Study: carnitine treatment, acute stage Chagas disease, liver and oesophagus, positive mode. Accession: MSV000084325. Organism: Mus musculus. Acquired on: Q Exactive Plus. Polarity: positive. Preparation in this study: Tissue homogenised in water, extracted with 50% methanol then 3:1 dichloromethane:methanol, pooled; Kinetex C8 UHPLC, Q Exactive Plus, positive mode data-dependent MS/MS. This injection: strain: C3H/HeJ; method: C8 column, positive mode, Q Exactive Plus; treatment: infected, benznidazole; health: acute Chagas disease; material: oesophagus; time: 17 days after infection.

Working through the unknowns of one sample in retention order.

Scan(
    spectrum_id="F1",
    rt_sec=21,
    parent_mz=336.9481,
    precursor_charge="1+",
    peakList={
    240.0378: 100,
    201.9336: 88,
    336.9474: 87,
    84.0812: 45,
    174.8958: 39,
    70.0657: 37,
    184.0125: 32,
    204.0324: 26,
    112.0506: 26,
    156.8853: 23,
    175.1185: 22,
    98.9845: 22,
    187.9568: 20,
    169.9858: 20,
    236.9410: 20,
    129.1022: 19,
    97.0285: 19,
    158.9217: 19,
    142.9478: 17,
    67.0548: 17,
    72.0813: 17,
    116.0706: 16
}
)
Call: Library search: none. Formula: undetermined. Neutral losses: C6H10O5 to 174.8958, C6H12O6 to 156.8853. Fragments with one fitting formula: 116.0706 C5H10NO2+, 112.0506 C4H6N3O+, 97.0285 C5H5O2+, 84.0812 C5H10N+, 72.0813 C4H10N+, 70.0657 C4H8N+, 67.0548 C5H7+. Commonly read as 84.0812 (lysine or pipecolate immonium), 70.0657 (proline immonium), though other structures fit.

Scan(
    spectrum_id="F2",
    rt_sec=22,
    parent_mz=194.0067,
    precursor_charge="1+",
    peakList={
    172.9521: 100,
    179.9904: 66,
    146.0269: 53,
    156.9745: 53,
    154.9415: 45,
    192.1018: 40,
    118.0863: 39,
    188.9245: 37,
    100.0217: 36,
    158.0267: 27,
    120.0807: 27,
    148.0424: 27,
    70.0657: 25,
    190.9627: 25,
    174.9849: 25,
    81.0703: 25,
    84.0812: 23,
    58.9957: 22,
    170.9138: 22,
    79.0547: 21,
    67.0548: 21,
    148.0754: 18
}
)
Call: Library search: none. Formula: undetermined.

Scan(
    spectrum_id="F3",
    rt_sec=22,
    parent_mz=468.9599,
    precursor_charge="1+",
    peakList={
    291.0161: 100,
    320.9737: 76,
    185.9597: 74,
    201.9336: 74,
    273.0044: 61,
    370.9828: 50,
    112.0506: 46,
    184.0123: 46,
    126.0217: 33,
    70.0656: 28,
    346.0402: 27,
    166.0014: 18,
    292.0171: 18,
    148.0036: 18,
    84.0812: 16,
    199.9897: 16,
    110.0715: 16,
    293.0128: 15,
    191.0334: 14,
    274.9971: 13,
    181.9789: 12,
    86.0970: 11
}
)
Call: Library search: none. Formula: undetermined. Fragments with one fitting formula: 112.0506 C4H6N3O+, 110.0715 C5H8N3+, 86.0970 C5H12N+, 84.0812 C5H10N+, 70.0656 C4H8N+. Commonly read as 110.0715 (histidine immonium), 84.0812 (lysine or pipecolate immonium), 70.0656 (proline immonium), though other structures fit.

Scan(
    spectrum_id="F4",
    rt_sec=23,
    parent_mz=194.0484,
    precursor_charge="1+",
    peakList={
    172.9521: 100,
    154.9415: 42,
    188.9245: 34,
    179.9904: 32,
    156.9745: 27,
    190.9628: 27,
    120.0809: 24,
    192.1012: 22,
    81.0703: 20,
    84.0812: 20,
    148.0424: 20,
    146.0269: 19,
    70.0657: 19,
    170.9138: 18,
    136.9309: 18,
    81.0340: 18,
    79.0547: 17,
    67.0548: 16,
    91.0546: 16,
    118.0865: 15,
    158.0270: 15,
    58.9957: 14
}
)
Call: Ion formula probably C6H12NO4S+. Another ion of the same compound would help confirm this. Much of the strong signal is not assigned to this ion.

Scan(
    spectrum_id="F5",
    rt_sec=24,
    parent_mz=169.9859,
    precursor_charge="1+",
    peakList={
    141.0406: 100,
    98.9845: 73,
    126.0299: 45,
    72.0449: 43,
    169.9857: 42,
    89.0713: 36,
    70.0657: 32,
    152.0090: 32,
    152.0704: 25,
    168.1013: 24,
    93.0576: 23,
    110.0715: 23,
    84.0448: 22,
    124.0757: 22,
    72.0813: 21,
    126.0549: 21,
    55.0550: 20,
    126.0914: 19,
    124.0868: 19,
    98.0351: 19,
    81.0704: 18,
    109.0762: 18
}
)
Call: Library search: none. Formula: undetermined.

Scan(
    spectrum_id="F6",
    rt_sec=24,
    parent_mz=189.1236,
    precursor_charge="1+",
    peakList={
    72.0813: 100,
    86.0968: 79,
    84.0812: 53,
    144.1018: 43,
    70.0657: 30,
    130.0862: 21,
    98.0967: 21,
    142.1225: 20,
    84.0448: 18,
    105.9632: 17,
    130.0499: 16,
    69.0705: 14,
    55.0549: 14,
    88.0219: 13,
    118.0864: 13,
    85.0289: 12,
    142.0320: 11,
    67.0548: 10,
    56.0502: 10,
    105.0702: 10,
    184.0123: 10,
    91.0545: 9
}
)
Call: Ion formula probably C8H17N2O3+. Estimated probability 0.88.
Peak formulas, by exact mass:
144.1018 C7H14NO2+ loss of CH3NO
130.0862 C6H12NO2+ loss of C2H5NO
130.0499 C5H8NO3+ loss of C3H9N
118.0864 C5H12NO2+ loss of C3H5NO
98.0967 C6H12N+ loss of C2H5NO3
91.0545 C7H7+ loss of CH10N2O3
86.0968 C5H12N+
85.0289 C4H5O2+
84.0812 C5H10N+
84.0448 C4H6NO+
72.0813 C4H10N+
70.0657 C4H8N+
69.0705 C5H9+
67.0548 C5H7+
56.0502 C3H6N+
55.0549 C4H7+
Ranked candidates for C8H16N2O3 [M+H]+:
Gly-Ile, CCC(C)C(NC(=O)CN)C(=O)O 0.10
not listed 0.90

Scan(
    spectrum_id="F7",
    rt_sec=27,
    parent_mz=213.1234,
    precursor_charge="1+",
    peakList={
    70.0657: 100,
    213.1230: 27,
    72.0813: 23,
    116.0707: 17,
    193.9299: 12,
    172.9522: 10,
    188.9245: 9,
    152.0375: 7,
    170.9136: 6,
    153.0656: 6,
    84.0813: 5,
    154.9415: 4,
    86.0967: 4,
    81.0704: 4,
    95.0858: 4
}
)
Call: Ion formula probably C10H17N2O3+. Class: Carboxylic acids and derivatives. Estimated probability 0.80.
Peak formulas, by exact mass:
213.1230 C10H17N2O3+ precursor
153.0656 C7H9N2O2+ loss of C3H8O
116.0707 C5H10NO2+ loss of C5H7NO
95.0858 C7H11+
86.0967 C5H12N+
84.0813 C5H10N+
81.0704 C6H9+
72.0813 C4H10N+
70.0657 C4H8N+

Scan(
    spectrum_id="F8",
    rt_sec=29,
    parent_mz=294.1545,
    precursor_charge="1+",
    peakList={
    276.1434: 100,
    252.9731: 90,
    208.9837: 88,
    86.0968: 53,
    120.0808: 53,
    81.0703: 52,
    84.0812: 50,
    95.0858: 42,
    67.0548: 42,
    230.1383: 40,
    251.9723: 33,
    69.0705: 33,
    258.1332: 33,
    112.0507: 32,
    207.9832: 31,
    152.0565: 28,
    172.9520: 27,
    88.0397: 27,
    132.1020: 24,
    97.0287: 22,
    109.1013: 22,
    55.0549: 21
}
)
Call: Ion formula probably C12H24NO7+. Estimated probability 0.50.
Peak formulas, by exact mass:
258.1332 C12H20NO5+ loss of 2 H2O
230.1383 C11H20NO4+ loss of CH2O2 + H2O
152.0565 C4H10NO5+
132.1020 C6H14NO2+
120.0808 C8H10N+
109.1013 C8H13+
97.0287 C5H5O2+
95.0858 C7H11+
88.0397 C3H6NO2+
86.0968 C5H12N+
84.0812 C5H10N+
81.0703 C6H9+
69.0705 C5H9+
67.0548 C5H7+
55.0549 C4H7+

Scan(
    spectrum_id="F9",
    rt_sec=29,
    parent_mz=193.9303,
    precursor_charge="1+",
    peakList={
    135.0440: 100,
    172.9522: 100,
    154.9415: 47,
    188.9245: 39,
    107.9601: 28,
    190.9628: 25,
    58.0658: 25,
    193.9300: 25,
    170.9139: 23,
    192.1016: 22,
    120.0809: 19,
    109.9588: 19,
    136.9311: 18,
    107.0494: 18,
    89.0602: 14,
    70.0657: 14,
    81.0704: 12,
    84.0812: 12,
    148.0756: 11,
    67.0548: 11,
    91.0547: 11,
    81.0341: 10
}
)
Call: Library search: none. Formula: undetermined.

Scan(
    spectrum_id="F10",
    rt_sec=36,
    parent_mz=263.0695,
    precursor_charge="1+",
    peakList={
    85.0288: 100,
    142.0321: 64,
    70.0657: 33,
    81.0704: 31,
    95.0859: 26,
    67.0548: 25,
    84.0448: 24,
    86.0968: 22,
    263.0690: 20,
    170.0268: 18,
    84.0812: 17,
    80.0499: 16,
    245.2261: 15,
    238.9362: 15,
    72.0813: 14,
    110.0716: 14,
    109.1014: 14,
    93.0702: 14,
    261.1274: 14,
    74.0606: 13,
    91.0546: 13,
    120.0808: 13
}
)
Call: Ion formula probably C9H15N2O5S+. The call may need more than this one scan. Estimated probability 0.78.
Peak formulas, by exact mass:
263.0690 C9H15N2O5S+ precursor
170.0268 C7H8NO2S+ loss of C2H7NO3
142.0321 C6H8NOS+
120.0808 C8H10N+
109.1014 C8H13+
95.0859 C7H11+
93.0702 C7H9+
91.0546 C7H7+
86.0968 C5H12N+
85.0288 C4H5O2+
84.0812 C5H10N+
84.0448 C4H6NO+
81.0704 C6H9+
80.0499 C5H6N+
74.0606 C3H8NO+
72.0813 C4H10N+
70.0657 C4H8N+
67.0548 C5H7+
Ranked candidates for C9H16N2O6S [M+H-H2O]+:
O=C(O)CCC(O)NC(CS)C(=O)NCC(=O)O (in silico) 0.11
not listed 0.89

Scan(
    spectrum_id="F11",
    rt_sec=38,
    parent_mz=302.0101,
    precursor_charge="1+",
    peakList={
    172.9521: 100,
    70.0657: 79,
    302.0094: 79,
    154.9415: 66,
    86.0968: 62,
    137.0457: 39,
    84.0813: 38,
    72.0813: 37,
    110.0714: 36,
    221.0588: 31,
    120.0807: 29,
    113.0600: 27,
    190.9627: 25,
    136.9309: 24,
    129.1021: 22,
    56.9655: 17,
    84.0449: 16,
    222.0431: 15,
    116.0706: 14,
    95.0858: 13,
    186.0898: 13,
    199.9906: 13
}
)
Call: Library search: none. Formula: undetermined. Fragments with one fitting formula: 95.0858 C7H11+, 86.0968 C5H12N+, 84.0813 C5H10N+, 84.0449 C4H6NO+, 72.0813 C4H10N+, 70.0657 C4H8N+. Commonly read as 86.0968 (leucine or isoleucine immonium), 84.0813 (lysine or pipecolate immonium), 84.0449 (glutamate or glutamine fragment), though other structures fit.

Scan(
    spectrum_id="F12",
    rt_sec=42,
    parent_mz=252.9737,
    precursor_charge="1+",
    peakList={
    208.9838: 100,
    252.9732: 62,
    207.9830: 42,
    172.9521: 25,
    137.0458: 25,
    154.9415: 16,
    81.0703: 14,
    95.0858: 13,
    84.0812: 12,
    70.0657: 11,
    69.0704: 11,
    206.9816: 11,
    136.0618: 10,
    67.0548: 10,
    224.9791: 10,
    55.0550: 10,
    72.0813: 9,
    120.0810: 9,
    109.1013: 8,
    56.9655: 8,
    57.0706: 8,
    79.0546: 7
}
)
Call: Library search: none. Formula: undetermined. Neutral losses: CO2 to 208.9838.

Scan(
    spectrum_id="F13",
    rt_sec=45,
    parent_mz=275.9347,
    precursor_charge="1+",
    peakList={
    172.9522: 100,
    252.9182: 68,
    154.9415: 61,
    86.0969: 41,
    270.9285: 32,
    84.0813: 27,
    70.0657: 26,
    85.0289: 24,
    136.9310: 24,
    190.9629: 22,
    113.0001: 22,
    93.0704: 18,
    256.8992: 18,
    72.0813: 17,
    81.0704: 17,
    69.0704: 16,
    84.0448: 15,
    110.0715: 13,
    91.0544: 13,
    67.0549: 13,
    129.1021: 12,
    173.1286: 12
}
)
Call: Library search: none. Formula: undetermined. Fragments with one fitting formula: 72.0813 C4H10N+, 70.0657 C4H8N+, 69.0704 C5H9+, 67.0549 C5H7+. Commonly read as 70.0657 (proline immonium), though other structures fit.

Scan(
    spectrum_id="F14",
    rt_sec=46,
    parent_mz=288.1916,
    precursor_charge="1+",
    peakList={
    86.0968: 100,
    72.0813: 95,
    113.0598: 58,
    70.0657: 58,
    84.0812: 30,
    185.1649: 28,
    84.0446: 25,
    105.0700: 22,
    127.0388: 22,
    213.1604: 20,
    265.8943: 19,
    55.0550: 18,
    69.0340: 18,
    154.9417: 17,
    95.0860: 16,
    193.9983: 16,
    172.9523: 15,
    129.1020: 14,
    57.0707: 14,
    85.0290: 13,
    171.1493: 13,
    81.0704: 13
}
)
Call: C13H26N3O4+; most likely C13H25N3O4 as [M+H]+. No structure assigned. Estimated probability 0.89.
Peak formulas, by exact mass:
213.1604 C11H21N2O2+ loss of C2H5NO2
185.1649 C10H21N2O+
171.1493 C9H19N2O+
129.1020 C6H13N2O+
127.0388 C6H7O3+
113.0598 C6H9O2+
105.0700 C8H9+
95.0860 C7H11+
86.0968 C5H12N+
85.0290 C4H5O2+
84.0812 C5H10N+
84.0446 C4H6NO+
81.0704 C6H9+
72.0813 C4H10N+
70.0657 C4H8N+
69.0340 C4H5O+
57.0707 C4H9+
55.0550 C4H7+

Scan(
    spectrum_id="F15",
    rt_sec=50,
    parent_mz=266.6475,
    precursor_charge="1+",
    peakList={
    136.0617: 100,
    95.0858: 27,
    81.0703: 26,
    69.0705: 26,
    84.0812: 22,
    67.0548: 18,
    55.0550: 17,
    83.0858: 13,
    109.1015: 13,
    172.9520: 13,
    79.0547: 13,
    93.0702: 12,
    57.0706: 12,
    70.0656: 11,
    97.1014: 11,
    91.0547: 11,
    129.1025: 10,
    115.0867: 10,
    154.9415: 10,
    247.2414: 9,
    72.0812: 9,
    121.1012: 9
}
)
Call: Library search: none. Formula: undetermined. Fragments with one fitting formula: 57.0706 C4H9+, 55.0550 C4H7+.

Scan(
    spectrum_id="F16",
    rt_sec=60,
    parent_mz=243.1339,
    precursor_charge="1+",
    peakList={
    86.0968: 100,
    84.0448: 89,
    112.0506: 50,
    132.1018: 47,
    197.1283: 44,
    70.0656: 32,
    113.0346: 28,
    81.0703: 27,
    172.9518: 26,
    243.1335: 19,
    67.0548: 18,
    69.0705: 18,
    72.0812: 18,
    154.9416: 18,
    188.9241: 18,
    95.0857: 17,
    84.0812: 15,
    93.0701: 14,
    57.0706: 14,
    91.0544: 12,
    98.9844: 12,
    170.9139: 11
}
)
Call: Ion formula probably C11H19N2O4+. Estimated probability 0.85.
Peak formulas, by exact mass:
243.1335 C11H19N2O4+ precursor
197.1283 C10H17N2O2+ loss of CH2O2
132.1018 C6H14NO2+
113.0346 C4H5N2O2+
95.0857 C7H11+
93.0701 C7H9+
91.0544 C7H7+
86.0968 C5H12N+
84.0812 C5H10N+
84.0448 C4H6NO+
81.0703 C6H9+
72.0812 C4H10N+
70.0656 C4H8N+
69.0705 C5H9+
67.0548 C5H7+
57.0706 C4H9+
Ranked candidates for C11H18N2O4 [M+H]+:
Pyroglutamylleucine, CC(C)CC(NC(=O)C1CCC(=O)N1)C(=O)O 0.14
CC=C(NC=O)C(=O)NC(CC(C)C)C(=O)O (in silico) 0.04
not listed 0.82

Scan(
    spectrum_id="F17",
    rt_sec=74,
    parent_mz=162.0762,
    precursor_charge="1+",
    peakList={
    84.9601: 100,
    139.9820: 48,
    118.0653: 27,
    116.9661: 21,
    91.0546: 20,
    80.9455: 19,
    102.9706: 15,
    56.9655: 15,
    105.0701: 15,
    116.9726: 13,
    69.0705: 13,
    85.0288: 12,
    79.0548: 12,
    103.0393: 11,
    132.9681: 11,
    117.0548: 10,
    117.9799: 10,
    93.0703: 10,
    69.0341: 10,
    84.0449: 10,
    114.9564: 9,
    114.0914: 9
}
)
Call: The ion is C6H12NO4+. A better scan would help confirm this. Much of the strong signal is not assigned to this ion.

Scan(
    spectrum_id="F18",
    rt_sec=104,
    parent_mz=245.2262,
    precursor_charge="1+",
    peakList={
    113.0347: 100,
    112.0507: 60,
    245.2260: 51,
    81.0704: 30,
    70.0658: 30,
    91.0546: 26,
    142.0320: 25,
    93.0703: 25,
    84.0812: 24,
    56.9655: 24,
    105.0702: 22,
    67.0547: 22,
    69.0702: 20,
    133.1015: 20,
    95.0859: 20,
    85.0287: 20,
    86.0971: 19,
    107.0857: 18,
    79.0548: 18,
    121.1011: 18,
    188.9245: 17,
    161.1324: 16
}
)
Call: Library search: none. Formula: undetermined. Fragments with one fitting formula: 161.1324 C12H17+, 133.1015 C10H13+, 121.1011 C9H13+, 107.0857 C8H11+, 105.0702 C8H9+, 95.0859 C7H11+, 93.0703 C7H9+, 91.0546 C7H7+, 81.0704 C6H9+, 79.0548 C6H7+, 69.0702 C5H9+, 67.0547 C5H7+. Commonly read as 91.0546 (benzyl or tropylium), though other structures fit.

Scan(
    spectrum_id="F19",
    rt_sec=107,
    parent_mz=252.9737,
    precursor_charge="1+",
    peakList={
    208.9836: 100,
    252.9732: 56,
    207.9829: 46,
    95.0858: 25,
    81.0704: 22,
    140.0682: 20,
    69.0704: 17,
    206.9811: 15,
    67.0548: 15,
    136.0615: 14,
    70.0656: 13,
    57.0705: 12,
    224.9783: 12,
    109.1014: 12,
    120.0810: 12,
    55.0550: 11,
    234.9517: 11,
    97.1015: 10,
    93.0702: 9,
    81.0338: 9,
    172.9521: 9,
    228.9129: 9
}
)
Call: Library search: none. Formula: undetermined. Neutral losses: CO2 to 208.9836.

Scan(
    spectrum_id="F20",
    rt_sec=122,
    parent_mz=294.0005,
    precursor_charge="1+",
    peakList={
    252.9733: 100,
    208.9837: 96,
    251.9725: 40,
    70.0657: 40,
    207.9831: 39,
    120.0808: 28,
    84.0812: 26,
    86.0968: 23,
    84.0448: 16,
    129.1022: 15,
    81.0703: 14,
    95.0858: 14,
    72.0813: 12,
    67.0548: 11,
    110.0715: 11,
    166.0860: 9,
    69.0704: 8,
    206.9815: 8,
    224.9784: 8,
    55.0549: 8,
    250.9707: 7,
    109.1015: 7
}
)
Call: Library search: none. Formula: undetermined. Fragments with one fitting formula: 86.0968 C5H12N+, 84.0812 C5H10N+, 84.0448 C4H6NO+, 81.0703 C6H9+, 72.0813 C4H10N+, 70.0657 C4H8N+, 69.0704 C5H9+, 67.0548 C5H7+, 55.0549 C4H7+. Commonly read as 86.0968 (leucine or isoleucine immonium), 84.0812 (lysine or pipecolate immonium), 84.0448 (glutamate or glutamine fragment), though other structures fit.

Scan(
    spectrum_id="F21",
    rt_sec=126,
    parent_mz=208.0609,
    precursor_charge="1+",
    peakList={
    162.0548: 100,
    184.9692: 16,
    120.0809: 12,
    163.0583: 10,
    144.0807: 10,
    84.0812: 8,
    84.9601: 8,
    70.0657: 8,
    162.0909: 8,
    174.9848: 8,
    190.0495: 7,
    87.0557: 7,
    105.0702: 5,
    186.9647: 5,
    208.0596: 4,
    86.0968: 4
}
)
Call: Ion formula probably C10H10NO4+. Estimated probability 0.84.
Peak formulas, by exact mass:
208.0596 C10H10NO4+ precursor
190.0495 C10H8NO3+ loss of H2O
162.0548 C9H8NO2+ loss of CH2O2
120.0809 C8H10N+ loss of C2O4
105.0702 C8H9+

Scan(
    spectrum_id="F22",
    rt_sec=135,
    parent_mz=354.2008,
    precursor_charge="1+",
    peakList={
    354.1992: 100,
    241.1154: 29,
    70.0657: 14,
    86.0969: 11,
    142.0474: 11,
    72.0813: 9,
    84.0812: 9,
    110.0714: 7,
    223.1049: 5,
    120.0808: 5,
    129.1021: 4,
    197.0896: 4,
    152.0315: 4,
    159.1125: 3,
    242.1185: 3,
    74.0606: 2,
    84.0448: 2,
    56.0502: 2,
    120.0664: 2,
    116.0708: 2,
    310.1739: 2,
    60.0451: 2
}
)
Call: C15H29N3NaO5+; most likely C15H29N3O5 as [M+Na]+. No structure assigned. Class: Polypeptides. Estimated probability 0.89.
Peak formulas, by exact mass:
354.1992 C15H29N3NaO5+ precursor
310.1739 C13H25N3NaO4+ loss of C2H4O
241.1154 C9H18N2NaO4+
223.1049 C9H16N2NaO3+
197.0896 C7H14N2NaO3+
159.1125 C7H15N2O2+
152.0315 C5H7NNaO3+
142.0474 C4H9NNaO3+
129.1021 C6H13N2O+
120.0808 C8H10N+
120.0664 C4H10NO3+
116.0708 C5H10NO2+
110.0714 C5H8N3+
86.0969 C5H12N+
84.0812 C5H10N+
84.0448 C4H6NO+
74.0606 C3H8NO+
72.0813 C4H10N+
70.0657 C4H8N+
60.0451 C2H6NO+
56.0502 C3H6N+
Ranked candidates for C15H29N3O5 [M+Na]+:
Val-Thr-Ile, CCC(C)C(NC(=O)C(NC(=O)C(N)C(C)C)C(C)O)C(=O)O 0.11
Val-Thr-Leu, CC(C)CC(NC(=O)C(NC(=O)C(N)C(C)C)C(C)O)C(=O)O 0.03
not listed 0.86
